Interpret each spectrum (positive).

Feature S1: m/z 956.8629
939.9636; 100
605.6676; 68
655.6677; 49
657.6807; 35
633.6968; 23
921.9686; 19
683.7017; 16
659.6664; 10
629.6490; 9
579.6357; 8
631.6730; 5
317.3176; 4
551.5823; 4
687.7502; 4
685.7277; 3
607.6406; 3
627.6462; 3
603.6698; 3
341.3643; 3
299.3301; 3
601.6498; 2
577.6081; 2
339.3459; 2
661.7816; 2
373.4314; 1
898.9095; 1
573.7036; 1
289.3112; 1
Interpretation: Tentative composition C61H114NO6+. tR 1751 s.

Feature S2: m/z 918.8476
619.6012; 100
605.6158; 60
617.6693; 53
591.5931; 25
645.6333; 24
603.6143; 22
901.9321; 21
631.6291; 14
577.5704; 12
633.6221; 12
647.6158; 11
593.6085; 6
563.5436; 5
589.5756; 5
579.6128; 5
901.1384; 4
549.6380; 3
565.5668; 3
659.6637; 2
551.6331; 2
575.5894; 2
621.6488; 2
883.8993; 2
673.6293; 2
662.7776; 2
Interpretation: Composition C58H112NO6+; not identified further. tR 1754 s.

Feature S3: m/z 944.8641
645.6821; 100
927.9619; 42
617.6586; 38 <C43H85O+>
631.6970; 36
603.6457; 29 <C42H83O+>
671.7412; 17 <C48H95+>
673.7136; 14
659.6852; 13
577.6548; 11
619.7095; 10 <C44H91+>
589.6328; 9
657.7008; 8
591.7305; 8
629.6748; 6
575.6199; 6
643.7321; 5
909.9886; 5
563.5985; 4
605.6938; 4 <C43H89+>
647.6908; 3
549.5793; 2
561.5892; 2
685.7385; 2
547.6088; 2
699.8255; 1
646.4702; 1
565.6926; 1
Interpretation: Tentative composition C60H114NO6+. (p = 0.80). tR 1747 s.

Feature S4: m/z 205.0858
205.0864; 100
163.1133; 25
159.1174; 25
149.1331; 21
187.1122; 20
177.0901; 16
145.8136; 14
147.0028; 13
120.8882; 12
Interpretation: Tentative composition C12H13O3+. This scan alone may not settle the call. tR 1749 s.

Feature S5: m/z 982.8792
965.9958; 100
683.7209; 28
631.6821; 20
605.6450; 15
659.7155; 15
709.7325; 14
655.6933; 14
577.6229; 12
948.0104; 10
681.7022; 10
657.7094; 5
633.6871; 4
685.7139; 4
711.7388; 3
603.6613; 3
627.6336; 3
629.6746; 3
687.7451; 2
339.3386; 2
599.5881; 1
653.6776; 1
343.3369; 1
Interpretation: Tentative composition C63H116NO6+. tR 1748 s.

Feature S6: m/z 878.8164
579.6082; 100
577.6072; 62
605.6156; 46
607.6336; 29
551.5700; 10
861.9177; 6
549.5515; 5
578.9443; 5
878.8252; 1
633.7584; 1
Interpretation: Tentative composition C55H108NO6+. This scan alone may not settle the call. tR 1746 s.

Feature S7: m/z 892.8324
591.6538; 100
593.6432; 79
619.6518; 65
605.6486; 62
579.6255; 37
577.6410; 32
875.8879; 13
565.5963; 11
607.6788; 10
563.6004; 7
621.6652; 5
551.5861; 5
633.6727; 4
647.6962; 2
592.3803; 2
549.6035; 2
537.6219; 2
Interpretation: Tentative composition C56H110NO6+. This scan alone may not settle the call. tR 1754 s.

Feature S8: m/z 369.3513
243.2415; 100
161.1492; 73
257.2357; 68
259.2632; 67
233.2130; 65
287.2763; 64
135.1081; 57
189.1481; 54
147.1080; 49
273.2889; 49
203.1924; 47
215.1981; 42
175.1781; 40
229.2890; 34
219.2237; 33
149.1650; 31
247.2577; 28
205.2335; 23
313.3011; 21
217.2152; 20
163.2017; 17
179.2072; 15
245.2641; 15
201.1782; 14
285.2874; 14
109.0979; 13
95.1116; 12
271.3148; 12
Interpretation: Composition C27H45+; not identified further. This scan alone may not settle the call. Much of the strong signal is not assigned to this ion. tR 1749 s.

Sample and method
Source: Homo sapiens
MS platform: LTQ Orbitrap Velos
Study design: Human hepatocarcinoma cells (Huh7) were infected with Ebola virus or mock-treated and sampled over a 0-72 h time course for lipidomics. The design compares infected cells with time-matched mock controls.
Material: hepatocarcinoma cell line cells
Time: 48 h
Treatment: Ebola virus infection
Extract: chloroform/methanol lipid phase (MPLEx)
Method: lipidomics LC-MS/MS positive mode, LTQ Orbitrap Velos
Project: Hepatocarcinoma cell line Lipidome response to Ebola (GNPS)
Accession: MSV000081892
